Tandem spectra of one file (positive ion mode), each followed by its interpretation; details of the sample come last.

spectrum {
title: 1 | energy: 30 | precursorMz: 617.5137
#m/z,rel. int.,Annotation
67.0543,17,C5H7+
69.0699,16,C5H9+
81.0698,41,C6H9+
83.0855,22,C6H11+
89.0597,23,
93.0698,14,C7H9+
95.0855,44,C7H11+
97.1011,16,C7H13+
109.1012,31,C8H13+
121.1010,19,C9H13+
123.1168,18,C9H15+
133.0863,14,
135.1167,18,C10H15+
149.1323,13,C11H17+
261.2215,15,C18H29O+
307.2632,23,C20H35O2+
339.2903,15,
525.4658,21,C36H61O2+ (C3H8O3 lost)
543.4778,18,C36H63O3+ (C3H6O2 lost)
599.5043,29,C39H67O4+ (H2O lost)
600.4380,28,
617.5143,100,C39H69O5+ (precursor)
}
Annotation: Ion formula probably C39H69O5+. Confidence 0.70. Retention time: 6.8 min.

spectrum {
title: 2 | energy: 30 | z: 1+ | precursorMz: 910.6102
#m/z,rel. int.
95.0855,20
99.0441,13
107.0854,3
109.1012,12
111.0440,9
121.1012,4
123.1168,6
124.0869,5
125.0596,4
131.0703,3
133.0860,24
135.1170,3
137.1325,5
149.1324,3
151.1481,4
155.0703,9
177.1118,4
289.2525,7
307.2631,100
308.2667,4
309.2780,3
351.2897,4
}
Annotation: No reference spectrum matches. No formula scored well. Small ions: 155.0703 C8H11O3+, 133.0860 C6H13O3+, 124.0869 C6H10N3+, 123.1168 C9H15+, 111.0440 C6H7O2+, 109.1012 C8H13+, 99.0441 C5H7O2+, 95.0855 C7H11+. Retention time: 6.8 min.

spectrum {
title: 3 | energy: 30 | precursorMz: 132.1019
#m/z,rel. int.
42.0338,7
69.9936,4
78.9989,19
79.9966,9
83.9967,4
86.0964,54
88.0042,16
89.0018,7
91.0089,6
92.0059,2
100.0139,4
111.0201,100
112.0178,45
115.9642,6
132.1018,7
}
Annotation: Composition C6H14NO2+; not identified further. May be an in-source fragment. Some main peaks are unassigned, so the spectrum may be mixed. The spectrum may be mixed. Retention time: 6.8 min.

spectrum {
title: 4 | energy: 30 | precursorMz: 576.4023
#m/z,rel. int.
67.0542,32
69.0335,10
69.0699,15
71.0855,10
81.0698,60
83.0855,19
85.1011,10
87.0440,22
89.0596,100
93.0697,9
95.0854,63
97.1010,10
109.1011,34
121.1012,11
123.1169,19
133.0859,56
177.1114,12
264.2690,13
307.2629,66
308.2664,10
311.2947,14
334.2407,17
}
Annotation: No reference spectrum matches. Tentative formulas, best first: C30H59NO7P+ (score 0.83, explains 89%). The first would be C30H58NO7P as [M+H]+. Under C30H59NO7P+: fragments: 311.2947 C20H39O2+, 307.2629 C20H35O2+, 264.2690 C18H34N+, 123.1169 C9H15+, 121.1012 C9H13+, 109.1011 C8H13+, 97.1010 C7H13+, 95.0854 C7H11+, 93.0697 C7H9+, 87.0440 C4H7O2+, 85.1011 C6H13+, 83.0855 C6H11+, 81.0698 C6H9+, 71.0855 C5H11+, 69.0699 C5H9+, 69.0335 C4H5O+, 67.0542 C5H7+. The spectrum may be mixed. Retention time: 6.8 min.

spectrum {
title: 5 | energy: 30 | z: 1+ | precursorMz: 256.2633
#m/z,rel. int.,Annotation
57.0699,2,C4H9+ (C12H25NO lost)
69.0701,1,C5H9+ (C11H25NO lost)
71.0856,1,C5H11+ (C11H23NO lost)
74.0600,2,C3H8NO+ (C13H26 lost)
79.9904,1,
83.0853,1,C6H11+ (C10H23NO lost)
85.1013,1,C6H13+ (C10H21NO lost)
88.0758,4,C4H10NO+ (C12H24 lost)
89.0591,1,
95.0859,1,C7H11+ (C9H23NO lost)
102.0915,2,C5H12NO+ (C11H22 lost)
116.1070,1,C6H14NO+ (C10H20 lost)
190.0019,1,
234.8375,1,
256.2634,100,C16H34NO+ (precursor)
}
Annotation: Likely Palmitamide, CCCCCCCCCCCCCCCC(N)=O or a close isomer (C16H33NO, [M+H]+). Confidence 0.85. Retention time: 6.8 min.
Ranked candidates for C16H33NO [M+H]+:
- 85% Palmitamide, CCCCCCCCCCCCCCCC(N)=O
- 15% other

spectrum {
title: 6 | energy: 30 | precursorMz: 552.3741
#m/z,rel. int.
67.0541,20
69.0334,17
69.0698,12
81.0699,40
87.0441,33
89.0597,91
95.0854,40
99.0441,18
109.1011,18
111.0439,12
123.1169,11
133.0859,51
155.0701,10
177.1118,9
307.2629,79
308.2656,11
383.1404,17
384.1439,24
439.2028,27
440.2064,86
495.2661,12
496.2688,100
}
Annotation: Reads as multiply charged ion. Another ion of the same compound would help confirm this. Confidence 0.90. Retention time: 6.8 min.

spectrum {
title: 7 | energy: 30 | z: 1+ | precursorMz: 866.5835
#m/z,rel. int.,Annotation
93.0697,2,
95.0855,20,C7H11+
99.0440,13,C5H7O2+
107.0855,3,
109.1012,11,C8H13+
111.0441,8,C6H7O2+
121.1011,3,
123.1168,7,C9H15+
125.0595,3,
131.0701,2,
133.0860,20,C6H13O3+
135.1168,3,
137.1325,4,C10H17+
149.1327,2,
151.1480,4,C11H19+
155.0702,8,C8H11O3+
177.1118,3,
289.2523,5,C20H33O+
307.2631,100,C20H35O2+
308.2666,5,
309.2790,3,
351.2888,3,
}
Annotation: Ion formula probably C44H84NO15+. Confidence 0.68. Retention time: 6.8 min.

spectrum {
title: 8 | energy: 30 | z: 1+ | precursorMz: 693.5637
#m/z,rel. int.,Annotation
77.0637,5,
89.0596,1,
115.0365,2,C3H8NaO3+
133.0860,1,
282.2791,1,
283.2822,1,
309.2783,1,C20H37O2+
353.2660,6,C19H38NaO4+
363.2868,1,C21H40NaO3+
601.5172,2,
693.5632,100,C40H78NaO7+ (precursor)
}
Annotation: Ion formula probably C40H78NaO7+. Confidence 0.76. Retention time: 6.8 min.

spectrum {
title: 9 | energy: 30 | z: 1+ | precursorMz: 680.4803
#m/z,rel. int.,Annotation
89.0598,2,
439.2035,9,C26H32O4P+
495.2659,95,C30H40O4P+ (C12H27N lost)
495.3602,2,
496.2682,4,
551.3287,100,C34H48O4P+ (C8H19N lost)
552.3276,4,
607.3910,46,C38H56O4P+ (C4H11N lost)
663.4532,6,C42H64O4P+ (NH3 lost)
}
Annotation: Tentatively Tris(2,4-di-tert-butylphenyl)phosphate, CC(C)(C)c1ccc(OP(=O)(Oc2ccc(C(C)(C)C)cc2C(C)(C)C)Oc2ccc(C(C)(C)C)cc2C(C)(C)C)c(C(C)(C)C)c1 (C42H63O4P, [M+NH4]+). Confidence 0.63. Retention time: 6.8 min.
Ranked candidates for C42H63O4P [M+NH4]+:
- 63% Tris(2,4-di-tert-butylphenyl)phosphate, CC(C)(C)c1ccc(OP(=O)(Oc2ccc(C(C)(C)C)cc2C(C)(C)C)Oc2ccc(C(C)(C)C)cc2C(C)(C)C)c(C(C)(C)C)c1
- 37% other

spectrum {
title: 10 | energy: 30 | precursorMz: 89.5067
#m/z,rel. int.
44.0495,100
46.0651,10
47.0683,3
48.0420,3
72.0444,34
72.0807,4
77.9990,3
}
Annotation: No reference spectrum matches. No formula scored well. The spectrum may be mixed. Retention time: 6.8 min.

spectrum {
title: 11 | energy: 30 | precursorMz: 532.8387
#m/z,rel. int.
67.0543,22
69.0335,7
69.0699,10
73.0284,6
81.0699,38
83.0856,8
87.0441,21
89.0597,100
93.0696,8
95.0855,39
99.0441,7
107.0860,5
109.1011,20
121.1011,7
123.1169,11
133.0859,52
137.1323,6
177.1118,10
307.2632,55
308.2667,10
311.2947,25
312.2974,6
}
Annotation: Reads as multiply charged ion. Another ion of the same compound would help confirm this. Confidence 0.90. The spectrum may be mixed. Retention time: 6.8 min.

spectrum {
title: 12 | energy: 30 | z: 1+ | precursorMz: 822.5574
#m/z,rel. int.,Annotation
87.0440,13,C4H7O2+
89.0597,25,C4H9O2+
95.0855,17,C7H11+
97.1012,2,
99.0441,11,C5H7O2+
109.1012,10,C8H13+
111.0441,8,C6H7O2+
121.1012,3,
123.1170,6,C9H15+
125.0599,3,
133.0860,17,C6H13O3+
135.1169,2,
137.1324,4,C10H17+
151.1483,3,
155.0703,7,C8H11O3+
177.1116,2,
184.0732,4,
289.2525,5,C20H33O+
307.2632,100,C20H35O2+
308.2668,4,
309.2791,3,
351.2891,2,
}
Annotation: C42H80NO14+; most likely C42H76O14 as [M+NH4]+. No structure assigned. Confidence 0.76. Retention time: 6.9 min.

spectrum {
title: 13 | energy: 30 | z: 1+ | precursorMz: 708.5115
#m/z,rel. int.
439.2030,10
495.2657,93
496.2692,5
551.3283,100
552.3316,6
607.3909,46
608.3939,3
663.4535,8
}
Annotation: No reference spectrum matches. Tentative formulas, best first: C44H71NO4P+ (score 0.30, explains 84%). Retention time: 6.9 min.

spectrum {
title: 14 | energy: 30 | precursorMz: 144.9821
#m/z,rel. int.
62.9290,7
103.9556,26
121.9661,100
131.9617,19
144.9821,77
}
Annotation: Reads as inorganic or metal-containing ion. Confidence 0.80. Retention time: 6.9 min.

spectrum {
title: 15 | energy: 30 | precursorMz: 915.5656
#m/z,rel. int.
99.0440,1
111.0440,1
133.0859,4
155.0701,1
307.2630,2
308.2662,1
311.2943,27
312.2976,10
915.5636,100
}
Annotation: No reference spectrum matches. No formula scored well. Small ions: 133.0859 C6H13O3+, 99.0440 C5H7O2+. Retention time: 6.9 min.

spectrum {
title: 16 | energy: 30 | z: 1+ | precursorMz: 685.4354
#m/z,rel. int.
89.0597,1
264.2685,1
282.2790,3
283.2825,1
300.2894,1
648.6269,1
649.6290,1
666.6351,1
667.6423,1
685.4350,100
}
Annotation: Composition C42H63NaO4P+; not identified further. Another ion of the same compound would help confirm this. Retention time: 6.9 min.

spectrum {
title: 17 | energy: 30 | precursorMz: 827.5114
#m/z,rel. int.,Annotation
87.0440,1,C4H7O2+
89.0596,2,C4H9O2+
91.9475,5,
133.0859,1,C6H13O3+
165.1134,1,
184.0732,1,C9H12O4+•
262.2531,1,
309.2787,2,C20H37O2+
310.2824,1,
311.2941,2,C20H39O2+
312.2967,1,
827.5118,100,C42H76NaO14+ (precursor)
}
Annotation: C42H76NaO14+; most likely C42H76O14 as [M+Na]+. No structure assigned. Another ion of the same compound would help confirm this. Confidence 0.72. Retention time: 6.9 min.

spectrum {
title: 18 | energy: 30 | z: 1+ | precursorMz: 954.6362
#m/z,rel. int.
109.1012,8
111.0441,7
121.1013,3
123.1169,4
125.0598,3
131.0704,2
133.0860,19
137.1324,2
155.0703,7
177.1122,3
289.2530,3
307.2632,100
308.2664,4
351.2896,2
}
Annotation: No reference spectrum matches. No formula scored well. Small ions: 155.0703 C8H11O3+, 133.0860 C6H13O3+, 111.0441 C6H7O2+, 109.1012 C8H13+. Retention time: 6.9 min.

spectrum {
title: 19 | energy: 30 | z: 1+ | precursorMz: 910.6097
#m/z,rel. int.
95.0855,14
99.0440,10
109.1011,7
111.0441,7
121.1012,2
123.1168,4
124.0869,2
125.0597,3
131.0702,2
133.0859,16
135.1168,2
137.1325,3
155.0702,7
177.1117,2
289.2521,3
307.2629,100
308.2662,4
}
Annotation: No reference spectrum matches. No formula scored well. Small ions: 155.0702 C8H11O3+, 133.0859 C6H13O3+, 111.0441 C6H7O2+, 109.1011 C8H13+, 99.0440 C5H7O2+, 95.0855 C7H11+. Retention time: 6.9 min.

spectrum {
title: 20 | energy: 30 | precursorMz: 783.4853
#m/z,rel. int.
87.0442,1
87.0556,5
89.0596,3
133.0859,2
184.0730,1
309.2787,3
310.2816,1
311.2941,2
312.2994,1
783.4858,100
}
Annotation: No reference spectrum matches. No formula scored well. Small ions: 133.0859 C6H13O3+, 89.0596 C4H9O2+, 87.0556 C3H7N2O+, 87.0442 C4H7O2+. Retention time: 6.9 min.

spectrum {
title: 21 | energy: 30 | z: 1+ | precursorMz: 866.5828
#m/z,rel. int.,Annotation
95.0855,12,C7H11+
99.0441,10,C5H7O2+
109.1012,7,C8H13+
111.0441,6,C6H7O2+
121.1012,2,
123.1168,4,
125.0596,3,
131.0703,2,
133.0860,15,C6H13O3+
137.1327,2,
155.0701,6,C8H11O3+
307.2631,100,C20H35O2+
308.2666,3,
}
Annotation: Ion formula probably C44H84NO15+. Confidence 0.68. Retention time: 6.9 min.

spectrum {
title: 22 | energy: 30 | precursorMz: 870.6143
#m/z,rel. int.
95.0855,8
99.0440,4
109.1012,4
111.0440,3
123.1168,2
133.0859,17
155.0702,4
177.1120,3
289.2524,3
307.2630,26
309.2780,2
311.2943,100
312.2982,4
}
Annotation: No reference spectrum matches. No formula scored well. Small ions: 133.0859 C6H13O3+, 95.0855 C7H11+. Retention time: 6.9 min.

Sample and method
Source: Lacticaseibacillus casei
Instrument: Thermo Orbitrap Exploris 120
Genotype: evolved strain
Dose: 1.5 mM
Treatment: hydrogen peroxide oxidative stress
Time: 2 hours
Medium: MRS
Method: positive ion mode, reversed phase
Material: bacterial cells
Title: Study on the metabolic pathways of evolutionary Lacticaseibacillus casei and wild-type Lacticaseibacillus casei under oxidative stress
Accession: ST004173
